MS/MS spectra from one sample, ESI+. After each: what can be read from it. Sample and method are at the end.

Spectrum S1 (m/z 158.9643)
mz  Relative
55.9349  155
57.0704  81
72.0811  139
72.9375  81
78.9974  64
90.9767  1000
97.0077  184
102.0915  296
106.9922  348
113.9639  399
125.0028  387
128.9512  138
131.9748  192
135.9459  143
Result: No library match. No confident formula. It comes off at 4.3 min.

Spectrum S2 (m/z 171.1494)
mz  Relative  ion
69.0703  132  C5H9+ loss of C4H10N2O
72.0447  441  C3H6NO+ loss of C6H13N
83.0858  206  C6H11+ loss of C3H8N2O
88.9527  689
89.0710  804  C3H9N2O+ loss of C6H10
100.1122  720  C6H14N+ loss of C3H5NO
109.1013  211  C8H13+ loss of CH6N2O
111.0808  279  C7H11O+ loss of C2H8N2
125.0965  228  C8H13O+ loss of CH6N2
126.0551  131
142.1468  150
148.9773  183
150.0145  201
171.1494  1000  C9H19N2O+ (precursor)
Result: Ion C9H19N2O+, likely [M+H]+ of C9H18N2O; structure open. It comes off at 4.4 min.

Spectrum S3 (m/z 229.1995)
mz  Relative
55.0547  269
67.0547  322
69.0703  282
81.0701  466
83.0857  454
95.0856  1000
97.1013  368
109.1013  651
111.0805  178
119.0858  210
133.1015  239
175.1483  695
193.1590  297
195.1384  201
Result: Ion C13H26NO2+, likely [M+H]+ of C13H25NO2; structure open. The selected precursor is its M+1 isotope peak. It comes off at 4.4 min.

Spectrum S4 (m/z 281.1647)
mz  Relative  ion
80.9480  59
82.9451  148
90.9766  71
91.8881  59
144.9277  84
146.0602  187  C9H8NO+ loss of C9H13N
147.0679  69
188.1072  125  C12H14NO+ loss of C6H7N
189.1153  108  C12H15NO+•
225.1023  771  C14H13N2O+ loss of C4H8
226.1056  118
238.1103  288  C15H14N2O+•
239.1180  402  C15H15N2O+ loss of C3H6
281.1649  1000  C18H21N2O+ (precursor)
Result: Tentative composition C18H21N2O+. It comes off at 4.4 min.

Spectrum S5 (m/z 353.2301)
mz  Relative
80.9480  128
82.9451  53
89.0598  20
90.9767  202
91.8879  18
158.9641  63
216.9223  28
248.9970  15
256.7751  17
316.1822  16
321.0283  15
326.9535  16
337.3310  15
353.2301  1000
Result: Tentative composition C18H34NaO5+. This scan alone may not settle the call. It comes off at 4.4 min.

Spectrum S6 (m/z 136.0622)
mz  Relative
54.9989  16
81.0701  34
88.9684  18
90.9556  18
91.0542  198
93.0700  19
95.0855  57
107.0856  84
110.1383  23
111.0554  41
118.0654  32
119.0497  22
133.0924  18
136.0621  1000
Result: Tentative composition C5H6N5+. This scan alone may not settle the call. It comes off at 4.5 min.

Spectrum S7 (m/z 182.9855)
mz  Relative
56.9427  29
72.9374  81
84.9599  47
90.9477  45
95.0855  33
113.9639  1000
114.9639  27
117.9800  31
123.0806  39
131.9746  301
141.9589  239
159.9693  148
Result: Likely inorganic or metal-containing ion. It comes off at 4.5 min.

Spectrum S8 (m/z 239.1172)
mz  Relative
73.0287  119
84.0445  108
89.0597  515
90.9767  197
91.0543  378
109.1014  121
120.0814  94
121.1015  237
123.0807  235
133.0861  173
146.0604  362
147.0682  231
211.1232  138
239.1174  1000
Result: Ion C15H15N2O+, likely [M+H]+ of C15H14N2O; structure open. It comes off at 4.5 min.

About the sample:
This injection: a blank or control run
Repository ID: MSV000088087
